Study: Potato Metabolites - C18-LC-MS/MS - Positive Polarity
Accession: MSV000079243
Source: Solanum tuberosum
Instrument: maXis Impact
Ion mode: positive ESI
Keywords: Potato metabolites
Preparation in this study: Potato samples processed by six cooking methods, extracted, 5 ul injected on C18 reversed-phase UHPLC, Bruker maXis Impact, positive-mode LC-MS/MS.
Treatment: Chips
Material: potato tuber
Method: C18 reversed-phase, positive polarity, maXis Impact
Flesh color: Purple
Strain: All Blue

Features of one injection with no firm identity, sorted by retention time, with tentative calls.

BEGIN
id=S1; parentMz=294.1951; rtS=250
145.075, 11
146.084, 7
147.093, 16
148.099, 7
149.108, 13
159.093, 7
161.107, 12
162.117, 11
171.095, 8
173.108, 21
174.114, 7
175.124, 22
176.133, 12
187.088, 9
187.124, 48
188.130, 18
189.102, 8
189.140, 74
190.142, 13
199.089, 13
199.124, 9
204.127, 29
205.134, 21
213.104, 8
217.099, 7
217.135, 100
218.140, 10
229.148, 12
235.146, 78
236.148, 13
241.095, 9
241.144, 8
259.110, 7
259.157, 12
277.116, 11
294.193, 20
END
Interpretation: Mass differences fit H2O + NH3 to 259.157. Low-mass fragments fit 161.107 C10H13N2+.

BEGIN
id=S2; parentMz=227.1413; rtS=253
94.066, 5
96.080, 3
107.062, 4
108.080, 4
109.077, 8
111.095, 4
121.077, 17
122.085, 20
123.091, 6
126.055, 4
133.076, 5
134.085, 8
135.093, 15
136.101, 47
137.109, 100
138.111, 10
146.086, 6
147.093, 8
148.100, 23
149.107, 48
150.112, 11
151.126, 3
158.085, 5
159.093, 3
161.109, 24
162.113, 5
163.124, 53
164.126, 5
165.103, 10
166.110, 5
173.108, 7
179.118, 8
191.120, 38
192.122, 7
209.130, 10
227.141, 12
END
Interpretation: Mass differences fit 2 H2O to 191.120, CH2O2 + H2O to 163.124. Low-mass fragments fit 109.077 C6H9N2+.

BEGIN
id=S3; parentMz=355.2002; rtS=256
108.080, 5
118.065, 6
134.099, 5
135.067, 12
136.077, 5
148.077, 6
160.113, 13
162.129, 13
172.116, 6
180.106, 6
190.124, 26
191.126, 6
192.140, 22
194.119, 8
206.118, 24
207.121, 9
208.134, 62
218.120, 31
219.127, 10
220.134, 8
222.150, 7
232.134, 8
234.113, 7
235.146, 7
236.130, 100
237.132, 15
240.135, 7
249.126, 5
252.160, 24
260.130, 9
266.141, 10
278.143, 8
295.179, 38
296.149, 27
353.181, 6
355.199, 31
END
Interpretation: Mass differences fit C2H4O2 to 295.179. Best ion formula, uncertain: C21H27N2O3+. (p = 0.88)

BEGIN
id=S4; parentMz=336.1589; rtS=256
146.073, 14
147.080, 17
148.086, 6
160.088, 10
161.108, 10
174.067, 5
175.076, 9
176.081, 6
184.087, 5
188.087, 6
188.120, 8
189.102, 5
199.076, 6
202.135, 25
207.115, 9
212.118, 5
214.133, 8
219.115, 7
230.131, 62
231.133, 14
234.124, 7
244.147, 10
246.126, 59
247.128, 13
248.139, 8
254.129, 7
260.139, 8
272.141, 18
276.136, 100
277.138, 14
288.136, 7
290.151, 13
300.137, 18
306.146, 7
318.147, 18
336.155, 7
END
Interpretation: Mass differences fit H2O to 318.147, 2 H2O to 300.137, C2H4O2 to 276.136. Formula candidates: C13H26N3O5S+ (score 0.27, explains 88%).

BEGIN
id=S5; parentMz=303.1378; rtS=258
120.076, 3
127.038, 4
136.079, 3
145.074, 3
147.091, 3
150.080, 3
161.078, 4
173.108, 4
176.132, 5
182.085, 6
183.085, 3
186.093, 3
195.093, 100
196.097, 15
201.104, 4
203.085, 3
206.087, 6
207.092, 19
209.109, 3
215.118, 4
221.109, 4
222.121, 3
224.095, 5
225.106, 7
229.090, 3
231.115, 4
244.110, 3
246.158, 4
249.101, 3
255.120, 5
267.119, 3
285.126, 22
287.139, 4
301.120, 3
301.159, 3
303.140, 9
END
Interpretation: Mass differences fit H2O to 285.126. Formula candidates: C13H23N2O4S+ (score 0.49, explains 89%).

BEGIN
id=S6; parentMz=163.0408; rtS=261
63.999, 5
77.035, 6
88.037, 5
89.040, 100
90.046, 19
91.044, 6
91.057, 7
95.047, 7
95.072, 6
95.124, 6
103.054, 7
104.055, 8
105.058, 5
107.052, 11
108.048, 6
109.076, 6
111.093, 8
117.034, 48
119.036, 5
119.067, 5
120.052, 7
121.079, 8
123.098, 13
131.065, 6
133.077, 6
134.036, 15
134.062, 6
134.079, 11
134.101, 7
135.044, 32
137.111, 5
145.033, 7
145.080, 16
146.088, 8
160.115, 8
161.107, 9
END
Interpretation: Mass differences fit C2H2O3 to 89.040.

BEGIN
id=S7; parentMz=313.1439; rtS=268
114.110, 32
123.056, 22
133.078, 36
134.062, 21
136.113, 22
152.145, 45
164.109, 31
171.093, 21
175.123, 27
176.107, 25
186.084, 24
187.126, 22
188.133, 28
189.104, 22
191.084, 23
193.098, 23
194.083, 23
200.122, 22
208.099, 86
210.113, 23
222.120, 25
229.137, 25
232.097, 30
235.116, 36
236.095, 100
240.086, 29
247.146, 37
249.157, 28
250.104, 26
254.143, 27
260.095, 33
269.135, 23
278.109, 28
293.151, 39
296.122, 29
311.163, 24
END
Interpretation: Best ion formula, uncertain: C19H21O4+. The call may need more than this one scan. Some main peaks are unassigned, so the spectrum may be mixed.

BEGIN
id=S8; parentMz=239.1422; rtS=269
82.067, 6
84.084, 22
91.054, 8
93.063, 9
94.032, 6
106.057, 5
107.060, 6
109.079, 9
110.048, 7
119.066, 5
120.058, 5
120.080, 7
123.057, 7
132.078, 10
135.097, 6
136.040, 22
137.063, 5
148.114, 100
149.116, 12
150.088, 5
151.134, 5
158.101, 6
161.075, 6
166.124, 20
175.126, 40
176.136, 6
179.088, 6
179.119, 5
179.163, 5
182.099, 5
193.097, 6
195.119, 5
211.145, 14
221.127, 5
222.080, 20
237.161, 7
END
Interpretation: Mass differences fit CH2O2 + H2O to 175.126. Low-mass fragments fit 91.054 C7H7+.

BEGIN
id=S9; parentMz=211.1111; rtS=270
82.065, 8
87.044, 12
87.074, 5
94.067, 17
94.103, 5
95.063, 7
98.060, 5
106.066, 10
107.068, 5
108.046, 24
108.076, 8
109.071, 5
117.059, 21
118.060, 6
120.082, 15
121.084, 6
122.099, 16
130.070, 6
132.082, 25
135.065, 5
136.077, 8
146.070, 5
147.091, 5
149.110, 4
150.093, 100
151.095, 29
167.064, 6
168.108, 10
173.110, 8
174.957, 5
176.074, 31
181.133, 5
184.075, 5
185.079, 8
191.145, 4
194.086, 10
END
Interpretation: Mass differences fit H2O + NH3 to 176.074. Low-mass fragments fit 132.082 C9H10N+.

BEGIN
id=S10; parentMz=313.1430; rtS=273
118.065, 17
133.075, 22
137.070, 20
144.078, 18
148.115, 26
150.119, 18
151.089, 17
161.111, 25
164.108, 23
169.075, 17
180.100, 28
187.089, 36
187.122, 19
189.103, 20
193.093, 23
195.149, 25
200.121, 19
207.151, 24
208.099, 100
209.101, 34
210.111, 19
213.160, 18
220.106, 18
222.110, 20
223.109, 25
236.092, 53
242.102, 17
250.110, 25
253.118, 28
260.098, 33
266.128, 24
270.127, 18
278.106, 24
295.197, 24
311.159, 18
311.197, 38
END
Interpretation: Mass differences fit H2O + NH3 to 278.106, C6H10O5 to 151.089. Low-mass fragments fit 164.108 C10H14NO+, 118.065 C8H8N+.

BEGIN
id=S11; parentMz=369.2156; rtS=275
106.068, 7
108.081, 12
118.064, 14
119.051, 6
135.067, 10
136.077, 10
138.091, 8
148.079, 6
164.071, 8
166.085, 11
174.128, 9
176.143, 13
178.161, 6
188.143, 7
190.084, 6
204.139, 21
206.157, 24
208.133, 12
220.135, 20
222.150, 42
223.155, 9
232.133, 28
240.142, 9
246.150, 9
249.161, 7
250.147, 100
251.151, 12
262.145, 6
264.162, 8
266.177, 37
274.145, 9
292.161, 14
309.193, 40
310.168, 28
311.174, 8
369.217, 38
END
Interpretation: Mass differences fit C2H4O2 to 309.193. Low-mass fragments fit 174.128 C12H16N+, 108.081 C7H10N+.

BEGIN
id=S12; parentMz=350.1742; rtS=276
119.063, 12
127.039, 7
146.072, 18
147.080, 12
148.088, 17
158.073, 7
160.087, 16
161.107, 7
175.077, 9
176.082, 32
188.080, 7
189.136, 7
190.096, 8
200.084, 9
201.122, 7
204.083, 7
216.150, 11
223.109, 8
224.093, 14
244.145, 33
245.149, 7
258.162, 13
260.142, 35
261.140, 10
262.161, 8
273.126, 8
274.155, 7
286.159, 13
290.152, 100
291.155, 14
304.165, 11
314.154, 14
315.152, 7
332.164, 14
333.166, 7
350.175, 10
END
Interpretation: Mass differences fit H2O to 332.164, 2 H2O to 314.154, C2H4O2 to 290.152, CH2O2 + H2O to 286.159. C22H24NO3+; most likely C22H23NO3 as [M+H]+. No structure assigned. (p = 0.85).
Ranked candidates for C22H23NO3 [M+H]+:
  15% CCC1(CC(=O)O)OCC(Cc2ccccc2)c2c1[nH]c1ccccc21
  85% something else

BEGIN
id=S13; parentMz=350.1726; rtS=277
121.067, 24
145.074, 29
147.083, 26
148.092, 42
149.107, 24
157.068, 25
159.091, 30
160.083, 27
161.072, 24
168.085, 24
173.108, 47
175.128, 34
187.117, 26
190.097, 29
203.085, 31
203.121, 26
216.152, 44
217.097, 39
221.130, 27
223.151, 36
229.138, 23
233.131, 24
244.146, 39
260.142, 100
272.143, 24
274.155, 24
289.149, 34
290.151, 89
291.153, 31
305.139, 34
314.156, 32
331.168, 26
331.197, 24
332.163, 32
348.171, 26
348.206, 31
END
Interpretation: Mass differences fit H2O to 332.163, C2H4O2 to 290.151, C5H7NO3 to 221.130. Best ion formula, uncertain: C22H24NO3+. This scan alone may not settle the call. Some main peaks are unassigned, so the spectrum may be mixed.

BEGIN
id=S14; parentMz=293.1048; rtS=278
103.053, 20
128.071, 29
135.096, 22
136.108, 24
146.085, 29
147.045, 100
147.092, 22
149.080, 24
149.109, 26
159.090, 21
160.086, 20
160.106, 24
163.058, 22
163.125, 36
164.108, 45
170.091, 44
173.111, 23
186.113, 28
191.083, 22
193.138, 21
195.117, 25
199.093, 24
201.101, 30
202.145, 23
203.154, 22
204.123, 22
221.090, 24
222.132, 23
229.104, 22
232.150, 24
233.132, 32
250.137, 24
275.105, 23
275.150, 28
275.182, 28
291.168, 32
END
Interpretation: Low-mass fragments fit 164.108 C10H14NO+.

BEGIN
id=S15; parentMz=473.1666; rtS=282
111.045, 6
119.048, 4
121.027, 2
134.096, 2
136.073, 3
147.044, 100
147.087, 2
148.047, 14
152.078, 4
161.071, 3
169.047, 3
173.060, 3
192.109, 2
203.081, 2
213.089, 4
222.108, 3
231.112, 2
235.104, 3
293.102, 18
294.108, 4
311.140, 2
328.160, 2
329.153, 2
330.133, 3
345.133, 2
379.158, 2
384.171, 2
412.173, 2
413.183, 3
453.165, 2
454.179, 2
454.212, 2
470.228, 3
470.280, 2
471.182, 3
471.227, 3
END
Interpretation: Mass differences fit C6H12O6 to 293.102. C21H29O12+; most likely C21H28O12 as [M+H]+. No structure assigned. (p = 0.89).
Ranked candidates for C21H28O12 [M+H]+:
  10% CC1OC(OCC2OC(O)C(O)C(O)C2O)C(O)C(O)C1OC(=O)C=Cc1ccc(O)cc1 (in silico)
  5% CC1OC(OCC2OC(O)C(O)C(O)C2O)C(OC(=O)C=Cc2ccc(O)cc2)C(O)C1O (in silico)
  85% something else

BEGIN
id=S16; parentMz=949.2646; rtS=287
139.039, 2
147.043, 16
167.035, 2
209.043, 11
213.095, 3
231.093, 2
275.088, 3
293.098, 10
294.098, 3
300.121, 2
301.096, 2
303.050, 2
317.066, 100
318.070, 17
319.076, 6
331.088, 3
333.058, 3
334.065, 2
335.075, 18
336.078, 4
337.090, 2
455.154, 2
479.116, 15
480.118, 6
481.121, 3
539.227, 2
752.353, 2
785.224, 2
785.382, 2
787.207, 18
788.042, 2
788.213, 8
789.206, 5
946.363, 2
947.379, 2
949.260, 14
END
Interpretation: Mass differences fit C6H10O5 to 787.207. [M]+ of C43H49O24; a weak lead is COc1cc(-c2[o+]c3cc(O)cc(OC4OC(CO)C(O)C(O)C4O)c3cc2OC2OC(COC3OC(C)C(OC(=O)C=Cc4ccc(O)c(O)c4)C(O)C3O)C(O)C(O)C2O)cc(O)c1O or something close to it. Likely class: Flavonoids. (p = 0.52).
Ranked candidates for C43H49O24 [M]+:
  38% COc1cc(-c2[o+]c3cc(O)cc(OC4OC(CO)C(O)C(O)C4O)c3cc2OC2OC(COC3OC(C)C(OC(=O)C=Cc4ccc(O)c(O)c4)C(O)C3O)C(O)C(O)C2O)cc(O)c1O
  6% COc1cc(-c2[o+]c3cc(O)cc(OC4OC(CO)C(O)C(O)C4O)c3cc2OC2OC(COC3OC(C)C(O)C(O)C3O)C(O)C(OC(=O)C=Cc3ccc(O)c(O)c3)C2O)cc(O)c1O
  56% something else
